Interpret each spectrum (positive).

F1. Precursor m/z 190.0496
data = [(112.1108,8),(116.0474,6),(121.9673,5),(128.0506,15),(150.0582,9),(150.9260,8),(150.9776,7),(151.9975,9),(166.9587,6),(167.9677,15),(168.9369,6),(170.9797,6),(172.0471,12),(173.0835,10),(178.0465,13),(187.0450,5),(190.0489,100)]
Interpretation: Likely formula C10H7NO3 ([M+H]+, ion C10H8NO3+). Observed at 1.5 min.

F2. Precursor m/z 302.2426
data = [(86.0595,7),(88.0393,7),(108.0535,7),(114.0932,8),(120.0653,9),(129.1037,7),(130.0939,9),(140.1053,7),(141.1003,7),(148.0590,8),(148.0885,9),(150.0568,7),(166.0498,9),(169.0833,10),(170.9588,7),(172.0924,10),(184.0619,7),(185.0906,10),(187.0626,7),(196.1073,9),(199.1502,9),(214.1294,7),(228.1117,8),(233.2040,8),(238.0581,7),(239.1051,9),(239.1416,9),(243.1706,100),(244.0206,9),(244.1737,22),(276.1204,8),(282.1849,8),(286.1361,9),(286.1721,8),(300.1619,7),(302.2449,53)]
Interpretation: Neutral losses: C3H9N to 243.1706. Small ions: 120.0653 C4H10NO3+, 88.0393 C3H6NO2+, 86.0595 C4H8NO+. Observed at 0.3 min.

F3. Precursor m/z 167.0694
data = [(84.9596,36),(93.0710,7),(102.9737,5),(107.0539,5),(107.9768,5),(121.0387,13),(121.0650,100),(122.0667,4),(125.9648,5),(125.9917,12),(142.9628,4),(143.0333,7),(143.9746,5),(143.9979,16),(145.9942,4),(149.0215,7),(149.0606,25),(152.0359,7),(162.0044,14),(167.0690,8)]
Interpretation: Neutral losses: CH2O2 to 121.0650. Small ions: 93.0710 C7H9+. Observed at 2.1 min.

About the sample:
Species: Mus musculus
Mass spectrometer: maXis
Material: feces
Data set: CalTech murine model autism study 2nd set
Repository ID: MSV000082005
